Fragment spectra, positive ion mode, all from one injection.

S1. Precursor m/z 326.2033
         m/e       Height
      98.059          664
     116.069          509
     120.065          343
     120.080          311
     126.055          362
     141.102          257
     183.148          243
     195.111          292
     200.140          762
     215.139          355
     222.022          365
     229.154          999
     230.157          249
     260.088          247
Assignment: Ion C16H28N3O4+, likely [M+H]+ of C16H27N3O4; structure open. Estimated probability 0.77. Observed at 5.1 min.
Annotated peaks: m/z 98.059 C5H8NO+; m/z 116.069 C5H10NO2+; m/z 120.065 C4H10NO3+; m/z 126.055 C6H8NO2+; m/z 141.102 C7H13N2O+; m/z 183.148 C10H19N2O+; m/z 195.111 C10H15N2O2+; m/z 215.139 C10H19N2O3+; m/z 229.154 C11H21N2O3+

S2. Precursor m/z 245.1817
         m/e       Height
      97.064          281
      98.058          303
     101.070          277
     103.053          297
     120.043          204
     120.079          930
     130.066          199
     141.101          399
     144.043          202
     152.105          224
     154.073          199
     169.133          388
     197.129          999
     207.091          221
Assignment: Ranked ion formulas (unconfirmed): C12H25N2O3+ (score 0.19, explains 83%). Observed at 5.1 min.

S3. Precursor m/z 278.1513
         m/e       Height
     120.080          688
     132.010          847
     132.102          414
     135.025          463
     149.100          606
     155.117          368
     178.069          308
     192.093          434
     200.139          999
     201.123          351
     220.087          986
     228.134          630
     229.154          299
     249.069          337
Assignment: Ranked ion formulas (unconfirmed): C11H24N3O3S+ (score 0.14, explains 92%). Observed at 5.2 min.

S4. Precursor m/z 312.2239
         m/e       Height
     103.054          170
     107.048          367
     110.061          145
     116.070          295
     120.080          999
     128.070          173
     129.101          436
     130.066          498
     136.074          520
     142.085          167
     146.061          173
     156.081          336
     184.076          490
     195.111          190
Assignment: Low-mass fragments fit 116.070 C5H10NO2+. Observed at 4.9 min.

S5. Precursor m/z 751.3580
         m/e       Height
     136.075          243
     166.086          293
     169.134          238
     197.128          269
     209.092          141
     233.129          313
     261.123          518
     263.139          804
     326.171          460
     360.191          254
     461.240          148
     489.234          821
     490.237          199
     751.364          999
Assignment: Likely CC(C)C(NC(=O)C1CCCN1C(=O)C(N)Cc1ccc(O)cc1)C(=O)NC(CCC(=O)O)C(=O)N1CCCC1C(=O)NC(Cc1ccccc1)C(=O)O or a close isomer (C38H50N6O10, [M+H]+). Likely class: Carboxylic acids and derivatives. Estimated probability 0.78. Observed at 5.3 min.
Possible structures for C38H50N6O10 [M+H]+ (probability): CC(C)C(NC(=O)C1CCCN1C(=O)C(N)Cc1ccc(O)cc1)C(=O)NC(CCC(=O)O)C(=O)N1CCCC1C(=O)NC(Cc1ccccc1)C(=O)O (78%); not listed (22%)
Annotated peaks: m/z 136.075 C8H10NO+; m/z 166.086 C9H12NO2+; m/z 169.134 C9H17N2O+; m/z 197.128 C10H17N2O2+; m/z 209.092 C10H13N2O3+; m/z 751.364 C38H51N6O10+ precursor

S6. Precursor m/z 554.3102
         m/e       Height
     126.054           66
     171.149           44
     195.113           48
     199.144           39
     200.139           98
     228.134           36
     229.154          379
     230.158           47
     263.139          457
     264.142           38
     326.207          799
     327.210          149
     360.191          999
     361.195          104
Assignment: Ion C26H44N5O8+, likely [M+H]+ of C26H43N5O8; structure open. Likely class: Polypeptides. A better scan would help confirm this. Estimated probability 0.84. Observed at 5.3 min.
Possible structures for C26H43N5O8 [M+H]+ (probability): CCC(C)C(NC(=O)C1CCCN1C(=O)C1CCCN1C(=O)C(NC(=O)C(N)CC(=O)O)C(C)CC)C(=O)O (in silico) (7%); CCC(C)C(NC(=O)C(N)CC(=O)O)C(=O)N1CCCC1C(=O)N1CCCC1C(=O)NC(CC(C)C)C(=O)O (in silico) (3%); not listed (90%)
Annotated peaks: m/z 126.054 C6H8NO2+; m/z 171.149 C9H19N2O+; m/z 195.113 C10H15N2O2+; m/z 200.139 C9H18N3O2+; m/z 229.154 C11H21N2O3+

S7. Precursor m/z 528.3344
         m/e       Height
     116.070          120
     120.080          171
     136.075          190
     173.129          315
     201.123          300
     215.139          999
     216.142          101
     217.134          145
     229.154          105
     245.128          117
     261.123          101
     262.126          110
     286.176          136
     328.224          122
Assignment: Ion C25H46N5O7+, likely [M+H]+ of C25H45N5O7; structure open. Estimated probability 0.77. Observed at 5.1 min.
Annotated peaks: m/z 116.070 C5H10NO2+; m/z 136.075 C8H10NO+; m/z 173.129 C8H17N2O2+; m/z 201.123 C9H17N2O3+; m/z 215.139 C10H19N2O3+; m/z 217.134 C13H17N2O+; m/z 229.154 C11H21N2O3+; m/z 328.224 C16H30N3O4+

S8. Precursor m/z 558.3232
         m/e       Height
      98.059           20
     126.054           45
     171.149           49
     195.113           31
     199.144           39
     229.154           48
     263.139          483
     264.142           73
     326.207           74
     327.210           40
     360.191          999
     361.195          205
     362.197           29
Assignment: [M+H]+ of C29H43N5O6; a weak lead is CC(C)C(N)C(=O)NC(C(=O)N1CCCC1C(=O)N1CCCC1C(=O)NC(Cc1ccccc1)C(=O)O)C(C)C or something close to it. Likely class: Polypeptides. Estimated probability 0.70. Observed at 5.3 min.
Possible structures for C29H43N5O6 [M+H]+ (probability): CC(C)C(N)C(=O)NC(C(=O)N1CCCC1C(=O)N1CCCC1C(=O)NC(Cc1ccccc1)C(=O)O)C(C)C (70%); not listed (30%)
Annotated peaks: m/z 126.054 C6H8NO2+; m/z 171.149 C9H19N2O+; m/z 229.154 C11H21N2O3+; m/z 360.191 C19H26N3O4+

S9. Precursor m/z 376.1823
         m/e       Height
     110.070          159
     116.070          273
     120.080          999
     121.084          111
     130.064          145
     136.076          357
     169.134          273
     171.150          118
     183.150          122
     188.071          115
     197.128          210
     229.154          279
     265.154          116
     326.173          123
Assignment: Ion formula probably C19H26N3O5+. The call may need more than this one scan. Estimated probability 0.56. Observed at 5.4 min.
Possible structures for C19H25N3O5 [M+H]+ (probability): Pro-Tyr-Pro, O=C(NC(Cc1ccc(O)cc1)C(=O)N1CCCC1C(=O)O)C1CCCN1 (32%); not listed (68%)
Annotated peaks: m/z 110.070 C5H8N3+; m/z 116.070 C5H10NO2+; m/z 130.064 C9H8N+; m/z 136.076 C8H10NO+; m/z 169.134 C9H17N2O+; m/z 171.150 C9H19N2O+; m/z 188.071 C11H10NO2+; m/z 197.128 C10H17N2O2+; m/z 229.154 C11H21N2O3+; m/z 265.154 C14H21N2O3+; m/z 326.173 C15H24N3O5+

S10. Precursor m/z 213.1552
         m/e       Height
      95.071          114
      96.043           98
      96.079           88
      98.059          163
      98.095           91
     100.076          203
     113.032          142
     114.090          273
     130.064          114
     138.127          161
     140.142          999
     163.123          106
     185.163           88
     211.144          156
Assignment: Low-mass fragments fit 140.142 C9H18N+. Observed at 5.0 min.

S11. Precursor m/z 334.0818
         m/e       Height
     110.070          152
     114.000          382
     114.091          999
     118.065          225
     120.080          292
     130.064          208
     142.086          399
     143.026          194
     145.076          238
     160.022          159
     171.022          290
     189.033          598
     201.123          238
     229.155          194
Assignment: Ranked ion formulas (unconfirmed): C15H16N3O4S+ (score 0.21, explains 88%). Observed at 5.1 min.

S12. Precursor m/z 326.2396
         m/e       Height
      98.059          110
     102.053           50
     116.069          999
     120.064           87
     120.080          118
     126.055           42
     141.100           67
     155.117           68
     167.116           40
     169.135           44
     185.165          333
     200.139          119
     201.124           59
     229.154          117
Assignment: Ranked ion formulas (unconfirmed): C17H32N3O3+ (score 0.11, explains 93%). Low-mass fragments fit 120.064 C4H10NO3+, 116.069 C5H10NO2+. Observed at 5.0 min.

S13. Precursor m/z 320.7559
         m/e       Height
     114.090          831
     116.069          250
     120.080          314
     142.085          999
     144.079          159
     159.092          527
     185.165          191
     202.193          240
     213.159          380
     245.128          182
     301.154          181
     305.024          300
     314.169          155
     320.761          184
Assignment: Low-mass fragments fit 116.069 C5H10NO2+. Observed at 4.9 min.

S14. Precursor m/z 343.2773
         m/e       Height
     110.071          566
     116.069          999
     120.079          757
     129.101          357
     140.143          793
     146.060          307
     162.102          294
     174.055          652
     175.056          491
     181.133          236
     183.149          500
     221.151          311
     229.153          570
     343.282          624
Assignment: Ion C16H35N6O2+, likely [M+H]+ of C16H34N6O2; structure open. Estimated probability 0.72. Observed at 4.9 min.
Annotated peaks: m/z 110.071 C5H8N3+; m/z 116.069 C5H10NO2+; m/z 129.101 C6H13N2O+; m/z 140.143 C9H18N+; m/z 146.060 C9H8NO+; m/z 162.102 C9H12N3+; m/z 174.055 C10H8NO2+; m/z 181.133 C10H17N2O+; m/z 183.149 C10H19N2O+; m/z 343.282 C16H35N6O2+ precursor

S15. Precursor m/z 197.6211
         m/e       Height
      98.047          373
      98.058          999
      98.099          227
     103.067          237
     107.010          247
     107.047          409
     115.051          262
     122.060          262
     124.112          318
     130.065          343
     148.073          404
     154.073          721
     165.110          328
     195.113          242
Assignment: Unknown. Observed at 5.1 min.

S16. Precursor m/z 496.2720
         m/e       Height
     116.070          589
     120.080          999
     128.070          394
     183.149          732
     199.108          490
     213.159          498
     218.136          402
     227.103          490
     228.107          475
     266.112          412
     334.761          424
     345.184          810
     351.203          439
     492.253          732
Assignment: Ion C23H38N5O7+, likely [M+H]+ of C23H37N5O7; structure open. Likely class: Polypeptides. A better scan would help confirm this. Estimated probability 0.90. Observed at 5.0 min.
Possible structures for C23H37N5O7 [M+H]+ (probability): CCC(C)C(NC(=O)C1CCCN1C(=O)CNC(=O)C1CCC(=O)N1)C(=O)NC(C(=O)O)C(C)C (in silico) (12%); CC(C)CC(NC(=O)C1CCCN1C(=O)CNC(=O)C1CCC(=O)N1)C(=O)NC(C(=O)O)C(C)C (in silico) (3%); not listed (85%)
Annotated peaks: m/z 116.070 C5H10NO2+; m/z 128.070 C6H10NO2+; m/z 183.149 C10H19N2O+; m/z 213.159 C11H21N2O2+; m/z 266.112 C12H16N3O4+

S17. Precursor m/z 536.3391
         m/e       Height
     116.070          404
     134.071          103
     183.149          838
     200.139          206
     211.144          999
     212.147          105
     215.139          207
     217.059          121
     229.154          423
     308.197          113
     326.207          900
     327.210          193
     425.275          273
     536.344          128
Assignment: [M+H]+ of C27H45N5O6; a weak lead is CCC(C)C(NC(=O)C1CCCN1C(=O)C(CC(C)C)NC(=O)C1CCCN1)C(=O)N1CCCC1C(=O)O or something close to it. Estimated probability 0.51. Observed at 5.4 min.
Possible structures for C27H45N5O6 [M+H]+ (probability): CCC(C)C(NC(=O)C1CCCN1C(=O)C(CC(C)C)NC(=O)C1CCCN1)C(=O)N1CCCC1C(=O)O (16%); not listed (84%)
Annotated peaks: m/z 116.070 C5H10NO2+; m/z 134.071 C7H8N3+; m/z 183.149 C10H19N2O+; m/z 200.139 C9H18N3O2+; m/z 211.144 C11H19N2O2+; m/z 215.139 C10H19N2O3+; m/z 217.059 C11H9N2O3+; m/z 229.154 C11H21N2O3+; m/z 308.197 C16H26N3O3+; m/z 536.344 C27H46N5O6+ precursor

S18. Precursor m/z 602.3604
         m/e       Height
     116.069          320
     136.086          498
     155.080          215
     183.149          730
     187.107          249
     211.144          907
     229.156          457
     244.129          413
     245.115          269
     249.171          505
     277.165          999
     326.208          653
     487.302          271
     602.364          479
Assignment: Ion C30H48N7O6+, likely [M+H]+ of C30H47N7O6; structure open. Likely class: Polypeptides. A better scan would help confirm this. Estimated probability 0.89. Observed at 5.1 min.
Annotated peaks: m/z 136.086 C7H10N3+; m/z 155.080 C7H11N2O2+; m/z 183.149 C10H19N2O+; m/z 187.107 C8H15N2O3+; m/z 211.144 C11H19N2O2+; m/z 249.171 C13H21N4O+; m/z 602.364 C30H48N7O6+ precursor

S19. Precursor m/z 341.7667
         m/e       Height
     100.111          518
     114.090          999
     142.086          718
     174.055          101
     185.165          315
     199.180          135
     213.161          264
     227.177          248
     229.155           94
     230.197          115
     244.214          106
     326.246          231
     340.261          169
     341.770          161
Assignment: Low-mass fragments fit 100.111 C6H14N+. Observed at 5.3 min.

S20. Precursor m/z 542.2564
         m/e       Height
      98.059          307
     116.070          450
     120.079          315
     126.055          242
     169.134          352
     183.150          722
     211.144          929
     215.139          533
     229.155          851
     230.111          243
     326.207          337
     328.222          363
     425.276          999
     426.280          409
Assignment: Low-mass fragments fit 116.070 C5H10NO2+. Observed at 5.3 min.

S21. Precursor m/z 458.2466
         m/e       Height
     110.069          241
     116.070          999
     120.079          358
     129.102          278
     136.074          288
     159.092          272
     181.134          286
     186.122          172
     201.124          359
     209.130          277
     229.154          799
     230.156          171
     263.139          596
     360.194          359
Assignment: Ion formula probably C22H32N7O4+. A better scan would help confirm this. Estimated probability 0.66. Observed at 5.2 min.
Annotated peaks: m/z 110.069 C5H8N3+; m/z 116.070 C5H10NO2+; m/z 129.102 C6H13N2O+; m/z 136.074 C8H10NO+; m/z 159.092 C10H11N2+; m/z 181.134 C10H17N2O+; m/z 186.122 C8H16N3O2+; m/z 229.154 C11H21N2O3+

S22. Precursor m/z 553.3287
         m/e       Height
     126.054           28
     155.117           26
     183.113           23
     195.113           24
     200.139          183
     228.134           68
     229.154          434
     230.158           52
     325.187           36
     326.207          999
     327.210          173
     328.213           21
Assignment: [M+H]+ of C26H44N6O7; a weak lead is CCC(C)C(NC(=O)C(N)CC(N)=O)C(=O)N1CCCC1C(=O)N1CCCC1C(=O)NC(CC(C)C)C(=O)O or something close to it. Likely class: Polypeptides. Estimated probability 0.52. Observed at 5.1 min.
Possible structures for C26H44N6O7 [M+H]+ (probability): CCC(C)C(NC(=O)C(N)CC(N)=O)C(=O)N1CCCC1C(=O)N1CCCC1C(=O)NC(CC(C)C)C(=O)O (30%); CCC(C)C(NC(=O)C1CCCN1C(=O)C1CCCN1C(=O)C(NC(=O)C(N)CC(N)=O)C(C)CC)C(=O)O (in silico) (10%); not listed (60%)
Annotated peaks: m/z 200.139 C9H18N3O2+; m/z 229.154 C11H21N2O3+

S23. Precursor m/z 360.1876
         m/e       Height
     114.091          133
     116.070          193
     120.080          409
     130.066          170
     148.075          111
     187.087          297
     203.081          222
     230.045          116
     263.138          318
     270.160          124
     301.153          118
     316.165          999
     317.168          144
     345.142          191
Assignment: Likely metal adduct ion. Estimated probability 0.51. Observed at 5.3 min.

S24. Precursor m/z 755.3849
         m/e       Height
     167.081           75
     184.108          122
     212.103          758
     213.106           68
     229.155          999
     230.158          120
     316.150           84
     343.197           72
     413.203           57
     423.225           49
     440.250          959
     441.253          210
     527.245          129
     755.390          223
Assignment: Ion C33H55N8O12+, likely [M+H]+ of C33H54N8O12; structure open. Estimated probability 0.86. Observed at 5.0 min.
Annotated peaks: m/z 167.081 C8H11N2O2+; m/z 184.108 C8H14N3O2+; m/z 212.103 C9H14N3O3+; m/z 229.155 C11H21N2O3+; m/z 755.390 C33H55N8O12+ precursor

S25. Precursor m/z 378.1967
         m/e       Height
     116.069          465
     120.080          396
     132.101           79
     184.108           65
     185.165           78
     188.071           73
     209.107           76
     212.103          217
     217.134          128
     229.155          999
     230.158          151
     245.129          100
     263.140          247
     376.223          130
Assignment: Ion formula probably C19H28N3O5+. A better scan would help confirm this. Estimated probability 0.75. Observed at 5.0 min.
Annotated peaks: m/z 116.069 C5H10NO2+; m/z 132.101 C6H14NO2+; m/z 184.108 C8H14N3O2+; m/z 185.165 C10H21N2O+; m/z 188.071 C11H10NO2+; m/z 212.103 C9H14N3O3+; m/z 217.134 C13H17N2O+; m/z 245.129 C14H17N2O2+

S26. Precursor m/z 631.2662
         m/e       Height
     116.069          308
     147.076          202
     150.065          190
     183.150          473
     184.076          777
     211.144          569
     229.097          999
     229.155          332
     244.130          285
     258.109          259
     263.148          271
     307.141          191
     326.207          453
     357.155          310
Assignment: Low-mass fragments fit 116.069 C5H10NO2+. Observed at 5.3 min.

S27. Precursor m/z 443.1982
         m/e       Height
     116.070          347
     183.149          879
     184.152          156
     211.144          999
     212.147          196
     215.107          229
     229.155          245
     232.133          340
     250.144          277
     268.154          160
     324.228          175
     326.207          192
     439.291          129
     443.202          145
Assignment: [M+H]+ of C20H30N2O9, probably Amicoumacin B, CC(C)CC(NC(=O)C(O)C(O)C(N)CC(=O)O)C(O)Cc1cccc(O)c1C(=O)O. Likely class: Carboxylic acids and derivatives. Estimated probability 0.75. Observed at 5.2 min.
Possible structures for C20H30N2O9 [M+H]+ (probability): Amicoumacin B, CC(C)CC(NC(=O)C(O)C(O)C(N)CC(=O)O)C(O)Cc1cccc(O)c1C(=O)O (75%); not listed (25%)
Annotated peaks: m/z 116.070 C5H10NO2+; m/z 183.149 C10H19N2O+; m/z 211.144 C11H19N2O2+; m/z 215.107 C14H15O2+; m/z 229.155 C11H21N2O3+; m/z 232.133 C14H18NO2+; m/z 250.144 C14H20NO3+; m/z 268.154 C14H22NO4+ (*NC(CC(C)C)C(O)Cc1cccc(O)c1C(=O)O); m/z 443.202 C20H31N2O9+ precursor

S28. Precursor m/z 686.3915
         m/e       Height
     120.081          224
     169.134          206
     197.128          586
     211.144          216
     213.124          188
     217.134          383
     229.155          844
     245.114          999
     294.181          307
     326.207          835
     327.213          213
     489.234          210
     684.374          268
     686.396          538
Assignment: [M+H]+ of C33H51N9O7; a weak lead is CCC(C)C(NC(=O)C1CCCN1C(=O)C(Cc1ccccc1)NC(=O)C1CCCN1C(=O)CNC(=O)C(N)CCCNC(=N)N)C(=O)O or something close to it. Likely class: Polypeptides. A better scan would help confirm this. Estimated probability 0.52. Observed at 5.2 min.
Possible structures for C33H51N9O7 [M+H]+ (probability): CCC(C)C(NC(=O)C1CCCN1C(=O)C(Cc1ccccc1)NC(=O)C1CCCN1C(=O)CNC(=O)C(N)CCCNC(=N)N)C(=O)O (52%); CC(C)CC(NC(=O)C1CCCN1C(=O)C(Cc1ccccc1)NC(=O)C1CCCN1C(=O)CNC(=O)C(N)CCCNC(=N)N)C(=O)O (in silico) (3%); not listed (45%)
Annotated peaks: m/z 169.134 C9H17N2O+; m/z 197.128 C10H17N2O2+; m/z 211.144 C11H19N2O2+; m/z 213.124 C10H17N2O3+; m/z 217.134 C13H17N2O+; m/z 229.155 C11H21N2O3+; m/z 489.234 C24H33N4O7+; m/z 686.396 C33H52N9O7+ precursor

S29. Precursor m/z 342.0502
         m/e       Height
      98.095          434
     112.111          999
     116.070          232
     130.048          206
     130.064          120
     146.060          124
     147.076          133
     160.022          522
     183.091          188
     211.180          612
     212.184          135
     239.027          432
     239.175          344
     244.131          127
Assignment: Ion formula probably C16H12N3O4S+. A better scan would help confirm this. Observed at 5.4 min.

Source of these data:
Sample origin: Photorhabdus or Xenorhabdus
Acquired on: impact
Preparation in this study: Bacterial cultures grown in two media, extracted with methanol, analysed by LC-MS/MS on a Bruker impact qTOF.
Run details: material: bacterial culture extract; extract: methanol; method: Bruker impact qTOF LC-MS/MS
Study: PhotoXeno Thai screen
Keywords: Thailand, Bacteria, Xenorhabdus, Photorhabdus
